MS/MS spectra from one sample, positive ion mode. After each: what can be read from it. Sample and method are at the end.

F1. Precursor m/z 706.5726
[266.284[37][C18H36N+]  184.073[100][C5H15NO4P+]]
Call: Probably PC O-31:0, C39H80NO7P, as [M+H]+. Estimated probability 0.72. Retention time: 55.4 min.

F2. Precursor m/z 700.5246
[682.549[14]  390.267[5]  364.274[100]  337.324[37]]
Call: The ion is C39H75NO7P+. Likely class: Glycerophospholipids. A better scan would help confirm this. Estimated probability 0.97. Retention time: 55.5 min.

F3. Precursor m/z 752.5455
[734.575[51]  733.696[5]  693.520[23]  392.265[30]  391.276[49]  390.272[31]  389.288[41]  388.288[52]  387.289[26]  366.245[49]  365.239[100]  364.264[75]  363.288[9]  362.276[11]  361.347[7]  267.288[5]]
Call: Best ion formula, uncertain: C43H77NO7P+. What was isolated is the M+2 isotope of that ion. Estimated probability 0.58. Retention time: 55.5 min.

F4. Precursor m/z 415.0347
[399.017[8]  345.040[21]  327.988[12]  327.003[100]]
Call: Likely inorganic or metal-containing ion. A better scan would help confirm this. Estimated probability 0.78. Retention time: 55.5 min.

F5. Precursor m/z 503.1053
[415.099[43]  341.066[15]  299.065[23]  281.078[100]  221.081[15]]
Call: Likely siloxane background ion. A better scan would help confirm this. Estimated probability 0.93. Retention time: 55.5 min.

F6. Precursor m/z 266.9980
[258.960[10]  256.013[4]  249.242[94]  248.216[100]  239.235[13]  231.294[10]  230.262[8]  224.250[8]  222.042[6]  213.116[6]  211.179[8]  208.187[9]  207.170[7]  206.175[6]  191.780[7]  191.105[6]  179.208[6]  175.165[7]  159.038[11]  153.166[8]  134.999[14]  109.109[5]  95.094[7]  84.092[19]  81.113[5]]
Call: Likely inorganic or metal-containing ion. A better scan would help confirm this. Estimated probability 0.78. Retention time: 55.6 min.

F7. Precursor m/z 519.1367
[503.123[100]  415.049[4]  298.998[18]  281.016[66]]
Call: Likely siloxane background ion. A better scan would help confirm this. Estimated probability 0.93. Retention time: 55.6 min.

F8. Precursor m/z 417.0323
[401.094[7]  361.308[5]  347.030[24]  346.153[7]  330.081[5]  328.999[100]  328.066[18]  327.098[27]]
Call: Likely inorganic or metal-containing ion. A better scan would help confirm this. Estimated probability 0.78. Retention time: 55.7 min.

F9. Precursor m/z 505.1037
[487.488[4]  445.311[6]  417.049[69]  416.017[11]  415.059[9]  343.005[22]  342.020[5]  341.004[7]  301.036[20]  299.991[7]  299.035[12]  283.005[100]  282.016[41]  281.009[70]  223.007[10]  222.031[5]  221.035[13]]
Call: Likely siloxane background ion. A better scan would help confirm this. Estimated probability 0.93. Retention time: 55.7 min.

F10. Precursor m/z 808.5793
[626.520[4]  625.517[15]  604.539[7]  603.536[22]  467.254[8][C23H41NaO6P+]  265.253[7][C18H33O+]  184.074[15]  146.982[100][C2H5NaO4P+]  135.117[4][C10H15+]  121.101[4][C9H13+]  109.101[4][C8H13+]  95.085[7][C7H11+]]
Call: Best ion formula, uncertain: C44H84NNaO8P+. Likely class: Glycerophospholipids. A better scan would help confirm this. Estimated probability 0.90. Retention time: 55.7 min.

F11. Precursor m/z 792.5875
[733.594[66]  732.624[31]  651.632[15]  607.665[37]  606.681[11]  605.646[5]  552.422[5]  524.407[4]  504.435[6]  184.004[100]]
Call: Best ion formula, uncertain: C46H83NO7P+. Retention time: 55.8 min.

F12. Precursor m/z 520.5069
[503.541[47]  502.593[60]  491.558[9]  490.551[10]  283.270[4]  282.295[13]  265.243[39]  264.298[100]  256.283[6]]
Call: The ion is C34H66NO2+. A better scan would help confirm this. Much of the strong signal is not assigned to this ion. Retention time: 55.8 min.

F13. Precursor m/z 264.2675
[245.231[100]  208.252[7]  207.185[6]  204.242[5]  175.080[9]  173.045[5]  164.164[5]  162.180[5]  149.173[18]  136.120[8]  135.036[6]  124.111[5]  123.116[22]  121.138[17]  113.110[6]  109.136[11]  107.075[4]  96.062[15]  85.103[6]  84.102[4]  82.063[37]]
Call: Best ion formula, uncertain: C18H34N+. Another ion of the same compound would help confirm this. Much of the strong signal is not assigned to this ion. Retention time: 55.9 min.

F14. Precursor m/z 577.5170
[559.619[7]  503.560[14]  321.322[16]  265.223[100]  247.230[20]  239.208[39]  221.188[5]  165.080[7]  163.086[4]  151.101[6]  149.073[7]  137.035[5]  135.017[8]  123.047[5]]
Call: The ion is C37H69O4+. A better scan would help confirm this. Much of the strong signal is not assigned to this ion. Retention time: 56.0 min.

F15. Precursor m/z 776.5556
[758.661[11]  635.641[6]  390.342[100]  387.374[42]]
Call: Tentatively the lipid PE 40:5 (C45H80NO8P, [M+H-H2O]+). A better scan would help confirm this. Estimated probability 0.58. Retention time: 56.0 min.

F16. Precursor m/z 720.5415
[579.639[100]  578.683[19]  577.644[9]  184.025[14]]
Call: Best ion formula, uncertain: C39H77NO8P+. What was isolated is the M+2 isotope of that ion. Retention time: 56.0 min.

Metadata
Source: Homo sapiens
Mass spectrometer: LTQ Orbitrap Velos
Preparation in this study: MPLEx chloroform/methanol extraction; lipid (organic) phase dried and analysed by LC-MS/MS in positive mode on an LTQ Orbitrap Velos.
Material: Calu-3 2B4 cells
Treatment: MERS-CoV delta4b mutant infection
Time: 18 hours
Method: lipidomics, positive mode
Dataset: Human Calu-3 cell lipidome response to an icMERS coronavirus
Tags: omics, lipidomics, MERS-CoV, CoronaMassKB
